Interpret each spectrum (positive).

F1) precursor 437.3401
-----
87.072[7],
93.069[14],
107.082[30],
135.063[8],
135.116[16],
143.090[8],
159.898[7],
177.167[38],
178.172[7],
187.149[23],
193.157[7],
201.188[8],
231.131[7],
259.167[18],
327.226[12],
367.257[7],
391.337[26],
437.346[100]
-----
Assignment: Small ions: 135.116 C10H15+. Formula: undetermined. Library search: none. Elutes at 6.3 min.

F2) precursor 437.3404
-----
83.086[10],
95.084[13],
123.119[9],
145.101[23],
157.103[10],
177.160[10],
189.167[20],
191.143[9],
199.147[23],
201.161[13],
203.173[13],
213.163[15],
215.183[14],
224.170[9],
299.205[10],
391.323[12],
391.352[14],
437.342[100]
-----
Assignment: Composition C30H45O2+; not identified further. May be an in-source fragment. Elutes at 6.0 min.

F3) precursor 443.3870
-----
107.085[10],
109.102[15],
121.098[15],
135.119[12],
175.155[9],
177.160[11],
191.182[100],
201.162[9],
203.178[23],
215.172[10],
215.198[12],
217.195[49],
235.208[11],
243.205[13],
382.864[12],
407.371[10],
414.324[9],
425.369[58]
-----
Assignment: Ion C30H51O2+, likely [M+H]+ of C30H50O2; structure open. Some main peaks are unassigned, so the spectrum may be mixed. Elutes at 7.4 min.

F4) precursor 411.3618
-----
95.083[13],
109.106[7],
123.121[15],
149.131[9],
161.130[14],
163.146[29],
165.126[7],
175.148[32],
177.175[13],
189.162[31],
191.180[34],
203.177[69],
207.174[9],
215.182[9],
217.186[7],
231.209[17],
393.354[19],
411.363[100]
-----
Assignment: Ion C29H47O+, likely [M+H]+ of C29H46O; structure open. (p = 0.82). Elutes at 7.1 min.
Assigned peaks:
- 411.363 = precursor
- 231.209 = C17H27+
- 207.174 = C14H23O+
- 203.177 = C15H23+
- 191.180 = C14H23+
- 189.162 = C14H21+
- 175.148 = C13H19+
- 165.126 = C11H17O+
- 149.131 = C11H17+
Structure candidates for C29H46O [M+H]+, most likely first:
- CC1(C)CCC2=C(C1)C1CCC3C4(C)CCC(=O)C(C)(C)C4CCC3(C)C1(C)CC2 (19%)
- CC1C=C2C3CCC4C5(C)CCC(=O)C(C)(C)C5CCC4(C)C3(C)CCC2(C)CC1 (in silico) (3%)
- other (78%)

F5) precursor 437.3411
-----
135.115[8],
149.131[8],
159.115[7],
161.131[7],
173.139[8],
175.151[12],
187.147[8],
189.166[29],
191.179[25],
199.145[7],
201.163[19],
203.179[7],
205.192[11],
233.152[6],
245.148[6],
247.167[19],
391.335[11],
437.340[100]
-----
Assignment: Composition C30H45O2+; not identified further. Class: Prenol lipids. (p = 1.00). Elutes at 6.8 min.
Assigned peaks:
- 437.340 = precursor
- 391.335 = C29H43+
- 247.167 = C16H23O2+
- 233.152 = C15H21O2+
- 203.179 = C15H23+
- 201.163 = C15H21+
- 191.179 = C14H23+
- 187.147 = C14H19+
- 161.131 = C12H17+
- 149.131 = C11H17+
- 135.115 = C10H15+

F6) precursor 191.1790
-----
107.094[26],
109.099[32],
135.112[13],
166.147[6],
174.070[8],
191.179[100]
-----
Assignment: Composition C14H23+; not identified further. A better scan would help confirm this. Elutes at 7.1 min.

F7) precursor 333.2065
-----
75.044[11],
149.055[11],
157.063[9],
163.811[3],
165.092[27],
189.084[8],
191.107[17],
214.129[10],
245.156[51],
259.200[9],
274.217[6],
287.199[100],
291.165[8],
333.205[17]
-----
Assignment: Best ion formula, uncertain: C20H29O4+. This ion alone may not settle the call. (p = 0.89). Elutes at 6.0 min.
Assigned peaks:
- 333.205 = precursor
- 287.199 = C19H27O2+
- 191.107 = C12H15O2+
- 75.044 = C3H7O2+

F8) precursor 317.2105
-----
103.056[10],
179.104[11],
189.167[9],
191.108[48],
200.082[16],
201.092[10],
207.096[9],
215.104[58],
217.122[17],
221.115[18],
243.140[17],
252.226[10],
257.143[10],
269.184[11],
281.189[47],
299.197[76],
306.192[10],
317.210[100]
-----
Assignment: Best ion formula, uncertain: C20H29O3+. A better scan would help confirm this. Elutes at 5.9 min.

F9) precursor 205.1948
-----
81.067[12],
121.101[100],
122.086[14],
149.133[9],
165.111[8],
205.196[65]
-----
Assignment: Small ions: 121.101 C9H13+. Ranked ion formulas (unconfirmed): C15H25+ 0.62. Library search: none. Elutes at 6.2 min.

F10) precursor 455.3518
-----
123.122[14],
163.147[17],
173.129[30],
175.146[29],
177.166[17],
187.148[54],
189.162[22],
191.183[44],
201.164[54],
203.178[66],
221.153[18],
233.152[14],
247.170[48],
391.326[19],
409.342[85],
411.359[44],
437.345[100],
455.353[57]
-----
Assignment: Composition C30H47O3+; not identified further. (p = 1.00). Elutes at 6.8 min.
Assigned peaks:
- 455.353 = precursor
- 411.359 = C29H47O+
- 409.342 = C29H45O+
- 233.152 = C15H21O2+
- 221.153 = C14H21O2+
- 203.178 = C15H23+
- 201.164 = C15H21+
- 189.162 = C14H21+
- 187.148 = C14H19+
- 163.147 = C12H19+

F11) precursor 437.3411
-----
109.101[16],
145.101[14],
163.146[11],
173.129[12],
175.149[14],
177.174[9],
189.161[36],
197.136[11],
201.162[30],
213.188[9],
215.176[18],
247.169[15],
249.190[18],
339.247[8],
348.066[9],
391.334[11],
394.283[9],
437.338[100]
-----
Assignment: Composition C30H45O2+; not identified further. May be an in-source fragment. Elutes at 6.0 min.

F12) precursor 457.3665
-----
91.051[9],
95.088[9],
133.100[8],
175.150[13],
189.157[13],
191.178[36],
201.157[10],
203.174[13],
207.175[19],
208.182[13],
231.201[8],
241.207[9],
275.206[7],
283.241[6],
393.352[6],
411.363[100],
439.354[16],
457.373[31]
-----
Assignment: Ion C30H49O3+, likely [M+H]+ of C30H48O3; structure open. (p = 0.81). Elutes at 7.1 min.
Assigned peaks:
- 439.354 = C30H47O2+
- 411.363 = C29H47O+
- 393.352 = C29H45+
- 283.241 = C21H31+
- 207.175 = C14H23O+
- 191.178 = C14H23+
- 133.100 = C10H13+
Structure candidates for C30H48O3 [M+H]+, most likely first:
- Oleanolic acid, CC1(C)CCC2(C(=O)O)CCC3(C)C(=CCC4C5(C)CCC(O)C(C)(C)C5CCC43C)C2C1 (8%)
- Ursolic acid, CC1CCC2(C(=O)O)CCC3(C)C(=CCC4C5(C)CCC(O)C(C)(C)C5CCC43C)C2C1C (4%)
- Betulinic Acid, C=C(C)C1CCC2(C(=O)O)CCC3(C)C(CCC4C5(C)CCC(O)C(C)(C)C5CCC43C)C12 (4%)
- CC1CCC2(OC=O)CCC3(C)C(=CCC4C5(C)CCC(O)C(C)(C)C5CCC43C)C2C1C (4%)
- other (80%)

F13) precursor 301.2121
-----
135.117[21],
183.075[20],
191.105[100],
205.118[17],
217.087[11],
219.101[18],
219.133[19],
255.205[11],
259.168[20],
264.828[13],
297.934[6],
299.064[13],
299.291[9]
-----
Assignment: Losses from the precursor: CH2O2 to 255.205. Ranked ion formulas (unconfirmed): C15H29N2O4+ 0.63. The first would be C15H28N2O4 as [M+H]+. Under C15H29N2O4+: fragments: 255.205 C14H27N2O2+, 219.133 C9H19N2O4+, 205.118 C8H17N2O4+, 191.105 C12H15O2+, 135.117 C10H15+. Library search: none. Elutes at 6.6 min.

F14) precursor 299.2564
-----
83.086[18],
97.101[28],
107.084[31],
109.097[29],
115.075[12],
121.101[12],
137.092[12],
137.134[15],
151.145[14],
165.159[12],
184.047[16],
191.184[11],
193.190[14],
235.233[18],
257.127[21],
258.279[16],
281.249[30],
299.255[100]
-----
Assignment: Ion C18H35O3+, likely [M+H]+ of C18H34O3; structure open. Elutes at 6.5 min.

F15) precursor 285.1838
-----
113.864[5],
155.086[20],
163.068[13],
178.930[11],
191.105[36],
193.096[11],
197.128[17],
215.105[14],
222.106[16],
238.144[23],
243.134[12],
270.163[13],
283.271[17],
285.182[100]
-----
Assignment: Best ion formula, uncertain: C19H25O2+. A better scan would help confirm this. Elutes at 6.5 min.

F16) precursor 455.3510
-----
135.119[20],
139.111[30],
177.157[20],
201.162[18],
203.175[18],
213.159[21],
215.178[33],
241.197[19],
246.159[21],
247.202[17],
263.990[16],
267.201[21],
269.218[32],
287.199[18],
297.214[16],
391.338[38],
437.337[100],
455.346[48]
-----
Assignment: Ion C30H47O3+, likely [M+H]+ of C30H46O3; structure open. Elutes at 5.8 min.

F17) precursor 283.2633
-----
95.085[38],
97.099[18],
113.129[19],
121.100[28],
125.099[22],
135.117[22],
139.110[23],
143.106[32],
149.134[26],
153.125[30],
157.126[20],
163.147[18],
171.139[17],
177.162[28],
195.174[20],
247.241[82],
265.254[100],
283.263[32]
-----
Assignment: Probably FA 18:1, C18H34O2, as [M+H]+. (p = 0.72). Elutes at 6.4 min.
Assigned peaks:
- 283.263 = precursor
- 265.254 = C18H33O+
- 247.241 = C18H31+
- 195.174 = C13H23O+
- 143.106 = C8H15O2+
- 135.117 = C10H15+
- 121.100 = C9H13+
- 95.085 = C7H11+

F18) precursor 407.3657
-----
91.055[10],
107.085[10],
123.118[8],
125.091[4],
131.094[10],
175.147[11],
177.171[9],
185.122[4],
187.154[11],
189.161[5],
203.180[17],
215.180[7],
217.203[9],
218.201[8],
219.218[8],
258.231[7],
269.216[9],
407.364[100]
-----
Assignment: Best ion formula, uncertain: C30H47+. A better scan would help confirm this. Elutes at 7.2 min.

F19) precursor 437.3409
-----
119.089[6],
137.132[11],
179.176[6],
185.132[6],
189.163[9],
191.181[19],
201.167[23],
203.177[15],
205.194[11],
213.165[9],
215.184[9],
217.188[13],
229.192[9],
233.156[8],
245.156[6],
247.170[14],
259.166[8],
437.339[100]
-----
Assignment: Composition C30H45O2+; not identified further. Elutes at 6.8 min.

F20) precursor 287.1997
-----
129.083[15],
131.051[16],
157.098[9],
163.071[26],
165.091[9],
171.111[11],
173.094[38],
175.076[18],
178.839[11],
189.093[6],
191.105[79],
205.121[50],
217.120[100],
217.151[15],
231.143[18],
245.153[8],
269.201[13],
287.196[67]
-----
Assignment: Ranked ion formulas (unconfirmed): C19H27O2+ 0.64. The first would be C19H26O2 as [M+H]+. Under C19H27O2+: assigned ions: 245.153 C16H21O2+, 217.120 C14H17O2+, 205.121 C13H17O2+, 191.105 C12H15O2+, 175.076 C11H11O2+, 165.091 C10H13O2+. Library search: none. Elutes at 6.6 min.

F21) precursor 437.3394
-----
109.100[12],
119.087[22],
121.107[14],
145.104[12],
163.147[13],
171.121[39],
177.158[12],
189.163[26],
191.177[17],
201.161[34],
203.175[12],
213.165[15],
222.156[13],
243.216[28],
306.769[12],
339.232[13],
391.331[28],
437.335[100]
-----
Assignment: Losses from the precursor: CH2O2 to 391.331. Small ions: 163.147 C12H19+. Formula: undetermined. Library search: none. Elutes at 6.9 min.

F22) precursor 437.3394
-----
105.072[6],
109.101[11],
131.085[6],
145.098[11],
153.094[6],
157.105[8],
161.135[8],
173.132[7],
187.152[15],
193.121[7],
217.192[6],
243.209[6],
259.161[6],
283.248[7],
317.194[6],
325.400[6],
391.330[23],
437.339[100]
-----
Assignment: Best ion formula, uncertain: C30H45O2+. A better scan would help confirm this. Elutes at 5.9 min.

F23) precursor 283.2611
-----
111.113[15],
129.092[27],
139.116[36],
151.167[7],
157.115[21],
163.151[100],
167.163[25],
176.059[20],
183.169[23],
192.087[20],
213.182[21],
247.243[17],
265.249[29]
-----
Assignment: Composition C18H35O2+; not identified further. A better scan would help confirm this. Some main peaks are unassigned, so the spectrum may be mixed. Elutes at 6.3 min.

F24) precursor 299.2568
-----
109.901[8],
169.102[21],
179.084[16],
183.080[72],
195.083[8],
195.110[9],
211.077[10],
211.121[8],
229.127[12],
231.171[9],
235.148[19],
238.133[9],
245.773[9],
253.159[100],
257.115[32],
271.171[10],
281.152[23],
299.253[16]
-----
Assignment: Best ion formula, uncertain: C18H35O3+. A better scan would help confirm this. Some main peaks are unassigned, so the spectrum may be mixed. Elutes at 6.4 min.

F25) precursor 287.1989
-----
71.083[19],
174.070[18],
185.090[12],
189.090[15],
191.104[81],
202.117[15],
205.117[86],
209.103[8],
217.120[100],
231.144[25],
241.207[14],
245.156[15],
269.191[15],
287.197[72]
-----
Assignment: Formula: undetermined. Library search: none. Elutes at 6.7 min.

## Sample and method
Organism: Rosmarinus officinalis
MS platform: Maxis II qTOF
Study design: 3D molecular cartography of a rosemary plant, mapping metabolite distribution across plant zones and organs (leaf, stem, flower). Samples were taken from numbered zones of one plant, with solvent blanks included.
Sample: material: stem; setting: plant zone 1; method: Maxis II qTOF
Data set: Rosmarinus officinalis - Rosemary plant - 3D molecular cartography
